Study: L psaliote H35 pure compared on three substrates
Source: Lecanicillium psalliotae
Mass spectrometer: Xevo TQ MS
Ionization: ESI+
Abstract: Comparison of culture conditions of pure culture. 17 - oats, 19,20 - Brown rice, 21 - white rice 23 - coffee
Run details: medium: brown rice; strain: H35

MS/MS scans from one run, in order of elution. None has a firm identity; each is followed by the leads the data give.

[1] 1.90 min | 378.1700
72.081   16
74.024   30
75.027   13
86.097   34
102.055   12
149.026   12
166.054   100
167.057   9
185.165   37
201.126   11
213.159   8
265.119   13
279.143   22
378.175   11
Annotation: Likely metal adduct ion.

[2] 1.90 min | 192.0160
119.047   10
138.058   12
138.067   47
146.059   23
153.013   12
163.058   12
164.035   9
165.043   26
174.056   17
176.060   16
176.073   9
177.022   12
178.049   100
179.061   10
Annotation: No formula scored well. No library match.

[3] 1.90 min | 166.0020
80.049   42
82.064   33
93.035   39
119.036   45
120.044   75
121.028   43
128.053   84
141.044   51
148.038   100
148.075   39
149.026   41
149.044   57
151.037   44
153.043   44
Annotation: No formula scored well. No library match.

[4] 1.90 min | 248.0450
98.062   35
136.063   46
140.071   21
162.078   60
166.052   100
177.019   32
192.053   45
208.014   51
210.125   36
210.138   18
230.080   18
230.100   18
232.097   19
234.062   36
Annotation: Low-mass fragments fit 140.071 C7H10NO2+. No formula scored well. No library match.

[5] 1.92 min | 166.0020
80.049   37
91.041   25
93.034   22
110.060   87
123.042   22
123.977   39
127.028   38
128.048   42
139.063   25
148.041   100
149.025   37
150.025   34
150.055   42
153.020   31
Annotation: No formula scored well. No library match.

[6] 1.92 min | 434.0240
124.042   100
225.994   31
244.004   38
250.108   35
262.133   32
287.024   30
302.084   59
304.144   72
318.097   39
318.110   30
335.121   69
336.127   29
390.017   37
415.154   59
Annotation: No formula scored well. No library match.

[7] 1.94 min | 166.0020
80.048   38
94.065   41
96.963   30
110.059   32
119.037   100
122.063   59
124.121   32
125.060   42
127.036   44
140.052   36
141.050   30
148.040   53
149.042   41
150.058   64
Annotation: No formula scored well. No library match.

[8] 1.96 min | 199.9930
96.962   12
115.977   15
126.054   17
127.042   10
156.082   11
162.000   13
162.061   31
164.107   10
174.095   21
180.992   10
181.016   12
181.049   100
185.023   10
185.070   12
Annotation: No formula scored well. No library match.

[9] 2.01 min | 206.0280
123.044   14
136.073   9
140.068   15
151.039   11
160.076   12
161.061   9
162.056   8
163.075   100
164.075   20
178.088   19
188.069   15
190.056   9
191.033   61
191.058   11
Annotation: No formula scored well. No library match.

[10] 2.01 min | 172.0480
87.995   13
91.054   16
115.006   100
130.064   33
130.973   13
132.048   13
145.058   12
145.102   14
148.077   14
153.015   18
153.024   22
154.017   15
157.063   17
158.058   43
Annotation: No formula scored well. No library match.

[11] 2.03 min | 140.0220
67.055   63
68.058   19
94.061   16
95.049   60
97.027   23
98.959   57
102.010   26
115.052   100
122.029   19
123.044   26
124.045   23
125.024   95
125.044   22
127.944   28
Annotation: No formula scored well. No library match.

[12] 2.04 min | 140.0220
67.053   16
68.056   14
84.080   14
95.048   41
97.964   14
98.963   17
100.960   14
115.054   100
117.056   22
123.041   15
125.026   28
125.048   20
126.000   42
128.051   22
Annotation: No formula scored well. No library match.

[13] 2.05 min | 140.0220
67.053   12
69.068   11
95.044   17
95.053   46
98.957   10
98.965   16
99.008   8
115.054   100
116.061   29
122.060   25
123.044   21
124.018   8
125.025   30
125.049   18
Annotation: Low-mass fragments fit 99.008 C4H3O3+. No formula scored well. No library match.

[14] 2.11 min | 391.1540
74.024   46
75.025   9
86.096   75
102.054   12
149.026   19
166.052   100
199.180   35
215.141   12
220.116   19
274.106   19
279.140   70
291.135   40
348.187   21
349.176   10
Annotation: Low-mass fragments fit 86.096 C5H12N+, 74.024 C2H4NO2+. Commonly read as 86.096 (leucine or isoleucine immonium), though other structures fit. No formula scored well. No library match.

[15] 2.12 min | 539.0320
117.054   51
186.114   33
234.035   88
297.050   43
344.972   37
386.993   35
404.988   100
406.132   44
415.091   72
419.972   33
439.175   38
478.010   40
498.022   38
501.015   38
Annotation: Low-mass fragments fit 117.054 C5H9O3+. No formula scored well. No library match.

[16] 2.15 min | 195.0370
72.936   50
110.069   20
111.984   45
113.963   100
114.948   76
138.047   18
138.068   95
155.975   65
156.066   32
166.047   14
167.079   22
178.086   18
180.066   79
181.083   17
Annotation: No formula scored well. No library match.

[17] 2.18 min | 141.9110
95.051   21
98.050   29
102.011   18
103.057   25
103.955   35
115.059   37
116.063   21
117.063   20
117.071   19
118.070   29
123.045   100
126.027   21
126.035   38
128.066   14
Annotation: Likely inorganic or metal-containing ion. A better scan would help confirm this.

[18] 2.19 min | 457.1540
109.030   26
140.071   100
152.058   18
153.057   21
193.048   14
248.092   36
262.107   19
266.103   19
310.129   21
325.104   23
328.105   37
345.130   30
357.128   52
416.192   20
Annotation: Low-mass fragments fit 140.071 C7H10NO2+. No formula scored well. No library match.

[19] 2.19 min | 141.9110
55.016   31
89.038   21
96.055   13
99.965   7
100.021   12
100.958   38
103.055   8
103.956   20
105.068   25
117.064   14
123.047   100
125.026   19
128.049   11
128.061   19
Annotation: Likely inorganic or metal-containing ion. A better scan would help confirm this.

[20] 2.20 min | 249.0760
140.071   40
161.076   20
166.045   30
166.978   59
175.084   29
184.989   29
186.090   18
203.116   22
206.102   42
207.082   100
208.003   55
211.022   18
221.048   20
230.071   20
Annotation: Low-mass fragments fit 140.071 C7H10NO2+. No formula scored well. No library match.

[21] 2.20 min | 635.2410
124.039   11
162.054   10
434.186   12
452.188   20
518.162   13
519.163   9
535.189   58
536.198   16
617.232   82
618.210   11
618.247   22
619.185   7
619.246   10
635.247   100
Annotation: Precursor loses H2O to 617.232. Low-mass fragments fit 124.039 C6H6NO2+. No formula scored well. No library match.

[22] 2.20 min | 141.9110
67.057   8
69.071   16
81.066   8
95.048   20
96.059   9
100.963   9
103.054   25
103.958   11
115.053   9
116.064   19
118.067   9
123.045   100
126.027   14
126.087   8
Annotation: Likely inorganic or metal-containing ion. A better scan would help confirm this.

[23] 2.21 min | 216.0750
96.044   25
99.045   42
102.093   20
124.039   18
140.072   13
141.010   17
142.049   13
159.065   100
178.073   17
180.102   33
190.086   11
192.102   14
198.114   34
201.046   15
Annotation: No formula scored well. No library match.

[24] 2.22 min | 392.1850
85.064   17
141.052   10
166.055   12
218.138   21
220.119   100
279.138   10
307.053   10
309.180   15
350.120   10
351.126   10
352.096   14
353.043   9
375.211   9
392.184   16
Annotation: No formula scored well. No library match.

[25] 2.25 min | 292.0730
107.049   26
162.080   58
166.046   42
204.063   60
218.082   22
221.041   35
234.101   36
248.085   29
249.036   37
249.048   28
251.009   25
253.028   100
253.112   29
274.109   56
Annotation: Low-mass fragments fit 107.049 C7H7O+. No formula scored well. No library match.

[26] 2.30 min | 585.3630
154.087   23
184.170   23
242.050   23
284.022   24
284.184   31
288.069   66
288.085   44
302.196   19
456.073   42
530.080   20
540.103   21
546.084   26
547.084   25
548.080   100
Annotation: Low-mass fragments fit 154.087 C8H12NO2+. No formula scored well. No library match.

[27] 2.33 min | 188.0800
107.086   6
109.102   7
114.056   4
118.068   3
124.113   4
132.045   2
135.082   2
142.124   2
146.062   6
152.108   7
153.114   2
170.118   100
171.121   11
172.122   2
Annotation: Low-mass fragments fit 109.102 C8H13+. No formula scored well. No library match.

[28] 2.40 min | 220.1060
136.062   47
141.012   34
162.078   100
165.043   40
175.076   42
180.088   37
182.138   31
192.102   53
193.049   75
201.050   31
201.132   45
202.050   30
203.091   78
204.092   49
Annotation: Low-mass fragments fit 162.078 C7H8N5+. No formula scored well. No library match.

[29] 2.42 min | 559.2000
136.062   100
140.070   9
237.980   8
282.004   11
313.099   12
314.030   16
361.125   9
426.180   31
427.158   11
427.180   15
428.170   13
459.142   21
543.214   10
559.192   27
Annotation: Precursor loses C5H8O4 to 427.158. Low-mass fragments fit 136.062 C5H6N5+. Commonly read as 136.062 (protonated adenine), though other structures fit. No formula scored well. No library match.
